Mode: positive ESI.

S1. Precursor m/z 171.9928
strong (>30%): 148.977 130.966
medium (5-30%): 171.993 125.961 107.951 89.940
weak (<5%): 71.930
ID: Reads as inorganic or metal-containing ion. Retention 138 s.

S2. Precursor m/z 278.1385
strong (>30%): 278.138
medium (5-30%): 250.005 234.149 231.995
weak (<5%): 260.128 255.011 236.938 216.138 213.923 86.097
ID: Tentative composition C15H20NO4+. This scan alone may not settle the call. Retention 139 s.

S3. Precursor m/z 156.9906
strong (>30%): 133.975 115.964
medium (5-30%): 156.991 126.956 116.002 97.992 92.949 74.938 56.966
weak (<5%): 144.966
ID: Reads as inorganic or metal-containing ion. Retention 140 s.

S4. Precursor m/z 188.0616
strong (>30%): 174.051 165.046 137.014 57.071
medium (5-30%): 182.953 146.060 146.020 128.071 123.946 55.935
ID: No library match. Formula: undetermined. Small ions: 128.071 C6H10NO2+. Retention 141 s.

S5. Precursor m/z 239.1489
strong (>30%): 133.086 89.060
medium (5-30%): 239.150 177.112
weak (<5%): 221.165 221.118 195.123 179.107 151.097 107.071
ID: Likely pentaethylene glycol, OCCOCCOCCOCCOCCO (C10H22O6, [M+H]+). Retention 141 s.
Peak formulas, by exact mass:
- 89.060 C4H9O2+ (piece *CCOCCO)
- 133.086 C6H13O3+ (piece *CCOCCOCCO)
- 151.097 C6H15O4+ (piece *OCCOCCOCCO)
- 177.112 C8H17O4+ (piece *CCOCCOCCOCCO)
- 239.150 C10H23O6+ (precursor)
Candidates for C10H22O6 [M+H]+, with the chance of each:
- pentaethylene glycol, OCCOCCOCCOCCOCCO, p=90%
- something else, p=10%

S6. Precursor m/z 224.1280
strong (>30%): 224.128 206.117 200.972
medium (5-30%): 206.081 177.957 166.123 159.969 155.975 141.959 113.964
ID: The ion is C12H18NO3+. Retention 141 s.

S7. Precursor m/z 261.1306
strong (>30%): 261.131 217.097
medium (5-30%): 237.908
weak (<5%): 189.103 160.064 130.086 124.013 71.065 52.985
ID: The ion is C10H22NaO6+. This ion alone may not settle the call. Retention 143 s.

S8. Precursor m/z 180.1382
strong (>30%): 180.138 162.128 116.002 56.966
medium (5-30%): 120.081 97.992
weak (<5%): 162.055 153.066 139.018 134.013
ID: The ion is C11H18NO+. Retention 144 s.

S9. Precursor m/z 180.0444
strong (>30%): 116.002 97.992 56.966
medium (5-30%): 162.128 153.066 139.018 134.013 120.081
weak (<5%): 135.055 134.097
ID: Likely calcium adduct ion: CaC6H10N3O+. Retention 146 s.

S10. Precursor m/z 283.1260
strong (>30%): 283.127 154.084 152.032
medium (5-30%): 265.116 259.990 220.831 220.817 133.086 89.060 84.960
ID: [M+Na]+ of C11H20N2O5; a weak lead is gamma-Glutamylleucine, CC(C)CC(NC(=O)CCC(N)C(=O)O)C(=O)O or something close to it. Likely class: Carboxylic acids and derivatives. Retention 148 s.
Peak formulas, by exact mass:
- 89.060 C4H9O2+
- 133.086 C6H13O3+
- 152.032 C5H7NNaO3+
- 154.084 C6H13NNaO2+
- 265.116 C11H18N2NaO4+ (loss of H2O)
- 283.127 C11H20N2NaO5+ (precursor)

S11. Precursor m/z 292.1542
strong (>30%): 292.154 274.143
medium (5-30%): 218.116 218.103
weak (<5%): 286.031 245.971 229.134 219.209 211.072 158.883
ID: C16H22NO4+; most likely C16H21NO4 as [M+H]+. No structure assigned. This scan alone may not settle the call. Retention 150 s.
Peak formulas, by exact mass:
- 274.143 C16H20NO3+ (loss of H2O)
- 292.154 C16H22NO4+ (precursor)

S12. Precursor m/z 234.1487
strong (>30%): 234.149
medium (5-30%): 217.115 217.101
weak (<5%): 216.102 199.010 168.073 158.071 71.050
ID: Tentative composition C14H20NO2+. This scan alone may not settle the call. Retention 150 s.

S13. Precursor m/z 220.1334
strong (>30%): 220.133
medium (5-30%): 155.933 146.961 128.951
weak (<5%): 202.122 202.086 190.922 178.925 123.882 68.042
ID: The ion is C13H18NO2+. This scan alone may not settle the call. Retention 151 s.

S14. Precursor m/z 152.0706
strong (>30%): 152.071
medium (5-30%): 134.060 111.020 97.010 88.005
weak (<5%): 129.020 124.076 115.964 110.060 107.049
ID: The ion is C8H10NO2+. Retention 154 s.

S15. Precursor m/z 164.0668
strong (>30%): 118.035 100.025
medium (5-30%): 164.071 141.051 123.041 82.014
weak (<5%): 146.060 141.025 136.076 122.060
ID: Likely magnesium adduct ion: MgC6H10N3O+. Retention 155 s.

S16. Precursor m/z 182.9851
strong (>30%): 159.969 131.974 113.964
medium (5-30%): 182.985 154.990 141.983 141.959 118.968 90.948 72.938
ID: Reads as inorganic or metal-containing ion. Retention 157 s.

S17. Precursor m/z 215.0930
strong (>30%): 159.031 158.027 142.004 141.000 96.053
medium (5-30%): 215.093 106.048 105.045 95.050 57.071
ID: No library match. Formula: undetermined. Precursor loses C4H8 to 159.031. Small ions: 105.045 C6H5N2+, 95.050 C6H7O+. Retention 157 s.

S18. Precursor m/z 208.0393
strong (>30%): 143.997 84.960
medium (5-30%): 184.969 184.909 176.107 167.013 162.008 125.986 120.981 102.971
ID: Likely calcium adduct ion: CaC7H10N3O2+. Retention 157 s.

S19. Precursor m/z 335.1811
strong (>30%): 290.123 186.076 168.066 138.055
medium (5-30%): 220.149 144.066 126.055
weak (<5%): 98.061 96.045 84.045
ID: Tentative composition C14H27N2O7+. Retention 158 s.
Peak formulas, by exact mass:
- 98.061 C5H8NO+
- 126.055 C6H8NO2+
- 138.055 C7H8NO2+
- 144.066 C6H10NO3+
- 168.066 C8H10NO3+
- 186.076 C8H12NO4+
- 290.123 C12H20NO7+ (loss of C2H7N)

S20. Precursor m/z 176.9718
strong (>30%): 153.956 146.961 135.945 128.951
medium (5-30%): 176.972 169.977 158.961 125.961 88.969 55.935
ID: Reads as inorganic or metal-containing ion. Retention 158 s.

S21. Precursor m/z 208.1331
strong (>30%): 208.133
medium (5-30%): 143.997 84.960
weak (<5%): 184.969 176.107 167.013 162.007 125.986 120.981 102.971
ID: Tentative composition C12H18NO2+. Retention 160 s.

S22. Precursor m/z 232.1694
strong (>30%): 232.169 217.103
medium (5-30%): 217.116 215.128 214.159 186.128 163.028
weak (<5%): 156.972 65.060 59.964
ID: The ion is C15H22NO+. This scan alone may not settle the call. Retention 162 s.

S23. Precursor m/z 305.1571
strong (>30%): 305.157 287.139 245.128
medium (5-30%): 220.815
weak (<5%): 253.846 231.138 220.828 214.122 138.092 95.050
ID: The ion is C12H26NaO7+. This ion alone may not settle the call. Retention 162 s.

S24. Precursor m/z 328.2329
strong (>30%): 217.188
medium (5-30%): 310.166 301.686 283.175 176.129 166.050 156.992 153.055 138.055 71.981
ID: Tentative composition C14H34NO7+. This scan alone may not settle the call. Retention 163 s.

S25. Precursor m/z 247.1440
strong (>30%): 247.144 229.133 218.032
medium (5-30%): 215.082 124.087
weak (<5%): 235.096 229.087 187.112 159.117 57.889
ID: Tentative composition C14H19N2O2+. Retention 164 s.
Peak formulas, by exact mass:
- 187.112 C13H15O+ (loss of CH4N2O)
- 229.133 C14H17N2O+ (loss of H2O)
- 247.144 C14H19N2O2+ (precursor)

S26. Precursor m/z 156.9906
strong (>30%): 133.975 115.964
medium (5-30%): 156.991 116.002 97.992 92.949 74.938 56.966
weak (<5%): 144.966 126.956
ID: Reads as inorganic or metal-containing ion. Retention 166 s.

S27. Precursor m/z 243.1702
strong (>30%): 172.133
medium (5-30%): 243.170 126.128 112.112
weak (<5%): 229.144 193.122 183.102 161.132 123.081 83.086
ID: [M+H]+ of C12H22N2O3; a weak lead is 2-[[(2S)-2-aminopropanoyl]amino]-3-cyclohexylpropanoic acid, CC(N)C(=O)NC(CC1CCCCC1)C(=O)O or something close to it. Likely class: Carboxylic acids and derivatives. Retention 167 s.
Peak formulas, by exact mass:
- 112.112 C7H14N+
- 126.128 C8H16N+
- 172.133 C9H18NO2+ (loss of C3H5NO)
- 243.170 C12H23N2O3+ (precursor)
Candidates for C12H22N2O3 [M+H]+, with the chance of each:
- 2-[[(2S)-2-aminopropanoyl]amino]-3-cyclohexylpropanoic acid, CC(N)C(=O)NC(CC1CCCCC1)C(=O)O, p=51%
- something else, p=49%

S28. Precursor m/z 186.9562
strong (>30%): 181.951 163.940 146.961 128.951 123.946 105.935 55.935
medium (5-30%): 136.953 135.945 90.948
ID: Reads as inorganic or metal-containing ion. Retention 167 s.

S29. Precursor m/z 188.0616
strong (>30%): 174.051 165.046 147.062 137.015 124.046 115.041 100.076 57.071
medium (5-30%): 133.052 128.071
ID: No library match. Formula: undetermined. Precursor loses CH2O2 + H2O to 124.046. Small ions: 128.071 C6H10NO2+. Retention 168 s.

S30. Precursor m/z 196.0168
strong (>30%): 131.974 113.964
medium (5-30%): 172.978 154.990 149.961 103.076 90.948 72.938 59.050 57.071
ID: Reads as inorganic or metal-containing ion. Retention 169 s.

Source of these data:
Source given for the study: environmental samples
Study design: Interlaboratory comparison of LC-MS/MS analysis of marine dissolved organic matter (PPL solid-phase extracted) and algae extracts. Several labs analysed the same sample set: seawater DOM (M), algae extract (A) and algae-DOM mixtures (A5M, A15M, A45M).
Sample metadata: method: laboratory 8; material: algae extract; extract: PPL solid-phase extraction
Study: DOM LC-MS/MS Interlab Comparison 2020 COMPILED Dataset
